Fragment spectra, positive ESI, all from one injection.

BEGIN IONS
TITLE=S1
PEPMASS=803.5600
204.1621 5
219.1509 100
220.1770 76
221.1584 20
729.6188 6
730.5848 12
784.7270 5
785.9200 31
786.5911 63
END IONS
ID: Tentative composition C48H73N4O6+. What was isolated is the M+2 isotope of that ion. It comes off at 852 s.

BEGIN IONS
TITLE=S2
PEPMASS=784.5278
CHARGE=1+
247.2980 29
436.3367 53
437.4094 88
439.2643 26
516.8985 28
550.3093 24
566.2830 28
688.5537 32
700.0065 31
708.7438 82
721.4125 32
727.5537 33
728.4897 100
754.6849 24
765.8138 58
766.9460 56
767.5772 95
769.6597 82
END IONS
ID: Tentative composition C48H70N3O6+. Another ion of the same compound would help confirm this. It comes off at 855 s.

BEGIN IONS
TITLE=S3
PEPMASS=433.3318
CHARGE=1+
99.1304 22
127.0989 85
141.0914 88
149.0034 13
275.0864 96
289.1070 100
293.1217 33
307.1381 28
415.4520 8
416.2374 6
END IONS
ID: Tentative composition C27H45O4+. This scan alone may not settle the call. Some main peaks are unassigned, so the spectrum may be mixed. It comes off at 857 s.

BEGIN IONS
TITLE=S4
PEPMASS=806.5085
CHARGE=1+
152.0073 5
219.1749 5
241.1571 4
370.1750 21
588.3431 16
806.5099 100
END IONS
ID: Tentatively CC(C)Cc1cc(Cn2c(=O)n(Cc3cc(CC(C)C)c(O)c(C(C)(C)C)c3)c(=O)n(Cc3cc(CC(C)C)c(O)c(C(C)(C)C)c3)c2=O)cc(C(C)(C)C)c1O or a related isomer (C48H69N3O6, [M+Na]+). Class: Benzene and substituted derivatives. Estimated probability 0.51. It comes off at 858 s.
Peak formulas, by exact mass: 806.5099: C48H69N3NaO6+ (precursor); 370.1750: C18H25N3NaO4+; 241.1571: C15H22NaO+; 219.1749: C15H23O+; 152.0073: C3H3N3NaO3+
Structure candidates for C48H69N3O6 [M+Na]+, most likely first: Irganox 3114, CC(C)(C)c1cc(Cn2c(=O)n(Cc3cc(C(C)(C)C)c(O)c(C(C)(C)C)c3)c(=O)n(Cc3cc(C(C)(C)C)c(O)c(C(C)(C)C)c3)c2=O)cc(C(C)(C)C)c1O (0.30); CC(C)Cc1cc(Cn2c(=O)n(Cc3cc(CC(C)C)c(O)c(C(C)(C)C)c3)c(=O)n(Cc3cc(CC(C)C)c(O)c(C(C)(C)C)c3)c2=O)cc(C(C)(C)C)c1O (0.03); not listed (0.67)

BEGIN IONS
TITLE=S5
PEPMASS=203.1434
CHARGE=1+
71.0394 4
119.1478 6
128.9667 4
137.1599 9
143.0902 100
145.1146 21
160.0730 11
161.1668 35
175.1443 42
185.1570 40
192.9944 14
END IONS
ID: Tentative composition C14H19O+. This scan alone may not settle the call. Some main peaks are unassigned, so the spectrum may be mixed. It comes off at 864 s.

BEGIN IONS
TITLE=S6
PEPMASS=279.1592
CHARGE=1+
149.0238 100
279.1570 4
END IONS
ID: Ion C16H23O4+, likely [M+H]+ of C16H22O4; structure open. Class: Benzene and substituted derivatives. This scan alone may not settle the call. Estimated probability 0.79. It comes off at 865 s.
Peak formulas, by exact mass: 279.1570: C16H23O4+ (precursor); 149.0238: C8H5O3+
Structure candidates for C16H22O4 [M+H]+, most likely first: Dibutyl phthalate, CCCCOC(=O)c1ccccc1C(=O)OCCCC (0.23); Diisobutyl phthalate, CC(C)COC(=O)c1ccccc1C(=O)OCC(C)C (0.04); Octyl hydrogen phthalate, CCCCCCCCOC(=O)c1ccccc1C(=O)O (0.04); not listed (0.69)

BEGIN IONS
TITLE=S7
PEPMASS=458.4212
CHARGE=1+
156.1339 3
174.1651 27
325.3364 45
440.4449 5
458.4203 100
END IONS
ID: The ion is C27H56NO4+. This scan alone may not settle the call. It comes off at 873 s.

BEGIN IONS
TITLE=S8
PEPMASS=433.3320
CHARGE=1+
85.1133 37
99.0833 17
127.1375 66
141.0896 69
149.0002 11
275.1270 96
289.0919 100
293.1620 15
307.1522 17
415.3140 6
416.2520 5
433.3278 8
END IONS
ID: The ion is C27H45O4+. This scan alone may not settle the call. Some main peaks are unassigned, so the spectrum may be mixed. It comes off at 879 s.

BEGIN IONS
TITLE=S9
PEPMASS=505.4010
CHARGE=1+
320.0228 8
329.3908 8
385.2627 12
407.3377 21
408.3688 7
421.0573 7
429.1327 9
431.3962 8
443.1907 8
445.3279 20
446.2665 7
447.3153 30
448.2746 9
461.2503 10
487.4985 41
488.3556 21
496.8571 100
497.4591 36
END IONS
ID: Tentative composition C30H53N2O4+. This scan alone may not settle the call. Some main peaks are unassigned, so the spectrum may be mixed. It comes off at 882 s.

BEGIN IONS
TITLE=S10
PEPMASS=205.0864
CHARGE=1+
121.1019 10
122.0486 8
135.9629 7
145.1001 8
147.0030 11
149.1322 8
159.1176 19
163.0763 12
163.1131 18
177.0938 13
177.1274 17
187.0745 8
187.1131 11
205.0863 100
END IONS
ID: Tentative composition C12H13O3+. This scan alone may not settle the call. It comes off at 883 s.

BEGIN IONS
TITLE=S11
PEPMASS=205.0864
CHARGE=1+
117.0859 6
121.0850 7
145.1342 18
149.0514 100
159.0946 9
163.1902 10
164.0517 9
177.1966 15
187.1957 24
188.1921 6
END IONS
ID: The ion is C12H13O3+. This scan alone may not settle the call. Some main peaks are unassigned, so the spectrum may be mixed. It comes off at 884 s.

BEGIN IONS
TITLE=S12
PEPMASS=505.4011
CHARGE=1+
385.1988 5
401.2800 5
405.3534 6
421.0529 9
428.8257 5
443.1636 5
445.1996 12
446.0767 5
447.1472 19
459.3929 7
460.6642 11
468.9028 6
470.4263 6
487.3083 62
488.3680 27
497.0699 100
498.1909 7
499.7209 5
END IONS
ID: Tentative composition C30H53N2O4+. This scan alone may not settle the call. Some main peaks are unassigned, so the spectrum may be mixed. It comes off at 892 s.

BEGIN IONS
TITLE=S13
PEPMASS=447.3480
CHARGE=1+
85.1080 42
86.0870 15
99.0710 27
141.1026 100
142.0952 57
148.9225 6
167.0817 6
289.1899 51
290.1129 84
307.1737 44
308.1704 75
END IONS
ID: Tentative composition C28H47O4+. This scan alone may not settle the call. Some main peaks are unassigned, so the spectrum may be mixed. It comes off at 893 s.

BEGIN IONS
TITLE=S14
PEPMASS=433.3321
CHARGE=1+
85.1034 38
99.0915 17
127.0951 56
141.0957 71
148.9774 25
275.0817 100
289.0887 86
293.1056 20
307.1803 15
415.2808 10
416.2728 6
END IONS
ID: The ion is C27H45O4+. This scan alone may not settle the call. Some main peaks are unassigned, so the spectrum may be mixed. It comes off at 896 s.

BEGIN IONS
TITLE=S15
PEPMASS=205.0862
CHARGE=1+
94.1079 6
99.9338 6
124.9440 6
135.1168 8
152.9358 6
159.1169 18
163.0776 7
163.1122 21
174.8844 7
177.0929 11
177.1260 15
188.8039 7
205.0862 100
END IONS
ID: Tentative composition C12H13O3+. This scan alone may not settle the call. It comes off at 897 s.

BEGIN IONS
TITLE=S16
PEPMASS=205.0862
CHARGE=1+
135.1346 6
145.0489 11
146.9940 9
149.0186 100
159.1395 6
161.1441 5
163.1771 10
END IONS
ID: Tentative composition C12H13O3+. This scan alone may not settle the call. Some main peaks are unassigned, so the spectrum may be mixed. It comes off at 898 s.

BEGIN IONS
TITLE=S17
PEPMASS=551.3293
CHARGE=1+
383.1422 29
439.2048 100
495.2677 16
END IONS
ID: Tentatively bis(2,4-ditert-butylphenyl) phenyl phosphate, CC(C)(C)c1ccc(OP(=O)(Oc2ccccc2)Oc2ccc(C(C)(C)C)cc2C(C)(C)C)c(C(C)(C)C)c1 (C34H47O4P, [M+H]+). Class: Organic phosphoric acids and derivatives. Estimated probability 0.55. It comes off at 898 s.
Peak formulas, by exact mass: 495.2677: C30H40O4P+ (C4H8 lost); 439.2048: C26H32O4P+; 383.1422: C22H24O4P+
Structure candidates for C34H47O4P [M+H]+, most likely first: bis(2,4-ditert-butylphenyl) phenyl phosphate, CC(C)(C)c1ccc(OP(=O)(Oc2ccccc2)Oc2ccc(C(C)(C)C)cc2C(C)(C)C)c(C(C)(C)C)c1 (0.55); not listed (0.45)

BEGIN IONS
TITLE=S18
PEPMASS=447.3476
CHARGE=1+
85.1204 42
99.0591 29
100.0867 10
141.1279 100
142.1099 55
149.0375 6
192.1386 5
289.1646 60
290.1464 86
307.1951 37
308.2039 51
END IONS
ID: Tentative composition C28H47O4+. Some main peaks are unassigned, so the spectrum may be mixed. It comes off at 903 s.

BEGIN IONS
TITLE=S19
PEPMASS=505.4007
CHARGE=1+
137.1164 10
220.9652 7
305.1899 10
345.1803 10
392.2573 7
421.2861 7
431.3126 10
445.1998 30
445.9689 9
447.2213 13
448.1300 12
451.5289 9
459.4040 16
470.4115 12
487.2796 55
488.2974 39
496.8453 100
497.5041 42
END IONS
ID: Tentative composition C30H53N2O4+. This scan alone may not settle the call. Some main peaks are unassigned, so the spectrum may be mixed. It comes off at 904 s.

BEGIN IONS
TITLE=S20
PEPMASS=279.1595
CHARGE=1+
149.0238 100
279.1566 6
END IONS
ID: Tentatively Dibutyl phthalate, CCCCOC(=O)c1ccccc1C(=O)OCCCC or a related isomer (C16H22O4, [M+H]+). Class: Benzene and substituted derivatives. Estimated probability 0.52. It comes off at 904 s.
Peak formulas, by exact mass: 279.1566: C16H23O4+ (precursor); 149.0238: C8H5O3+
Structure candidates for C16H22O4 [M+H]+, most likely first: Dibutyl phthalate, CCCCOC(=O)c1ccccc1C(=O)OCCCC (0.52); Diisobutyl phthalate, CC(C)COC(=O)c1ccccc1C(=O)OCC(C)C (0.04); Octyl hydrogen phthalate, CCCCCCCCOC(=O)c1ccccc1C(=O)O (0.03); not listed (0.41)

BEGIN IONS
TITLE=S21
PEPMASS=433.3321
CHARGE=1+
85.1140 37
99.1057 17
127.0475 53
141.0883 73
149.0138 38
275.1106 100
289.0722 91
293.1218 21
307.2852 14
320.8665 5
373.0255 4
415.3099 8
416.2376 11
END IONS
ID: Tentative composition C27H45O4+. This scan alone may not settle the call. Some main peaks are unassigned, so the spectrum may be mixed. It comes off at 908 s.

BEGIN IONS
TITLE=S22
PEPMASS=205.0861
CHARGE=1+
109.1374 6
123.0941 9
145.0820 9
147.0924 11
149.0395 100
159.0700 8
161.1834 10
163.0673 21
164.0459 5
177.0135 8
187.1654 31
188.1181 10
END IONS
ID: The ion is C12H13O3+. It comes off at 910 s.

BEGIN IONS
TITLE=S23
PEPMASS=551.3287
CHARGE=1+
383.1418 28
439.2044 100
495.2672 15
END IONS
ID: Tentatively bis(2,4-ditert-butylphenyl) phenyl phosphate, CC(C)(C)c1ccc(OP(=O)(Oc2ccccc2)Oc2ccc(C(C)(C)C)cc2C(C)(C)C)c(C(C)(C)C)c1 (C34H47O4P, [M+H]+). Class: Organic phosphoric acids and derivatives. Estimated probability 0.55. It comes off at 912 s.
Peak formulas, by exact mass: 495.2672: C30H40O4P+ (C4H8 lost); 439.2044: C26H32O4P+; 383.1418: C22H24O4P+
Structure candidates for C34H47O4P [M+H]+, most likely first: bis(2,4-ditert-butylphenyl) phenyl phosphate, CC(C)(C)c1ccc(OP(=O)(Oc2ccccc2)Oc2ccc(C(C)(C)C)cc2C(C)(C)C)c(C(C)(C)C)c1 (0.55); not listed (0.45)

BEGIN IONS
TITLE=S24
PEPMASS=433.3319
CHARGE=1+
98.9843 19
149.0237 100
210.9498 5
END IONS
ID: Tentative composition C27H45O4+. Estimated probability 0.58. It comes off at 919 s.
Peak formulas, by exact mass: 149.0237: C8H5O3+
Structure candidates for C27H44O4 [M+H]+, most likely first: 2-O-decyl 1-O-nonyl benzene-1,2-dicarboxylate, CCCCCCCCCCOC(=O)c1ccccc1C(=O)OCCCCCCCCC (0.16); not listed (0.84)

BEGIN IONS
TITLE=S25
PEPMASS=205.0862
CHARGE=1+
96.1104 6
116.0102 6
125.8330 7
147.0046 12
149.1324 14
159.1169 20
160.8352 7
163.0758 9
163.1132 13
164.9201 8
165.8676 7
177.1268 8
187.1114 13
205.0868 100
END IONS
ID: Tentative composition C12H13O3+. This scan alone may not settle the call. It comes off at 923 s.

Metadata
Organism: Homo sapiens
MS platform: LTQ Velos ETD
Sample metadata: material: cerebrospinal fluid; clinical group: reference population, no known metabolic disease; method: LC-MS/MS lipidomics, positive mode
Title: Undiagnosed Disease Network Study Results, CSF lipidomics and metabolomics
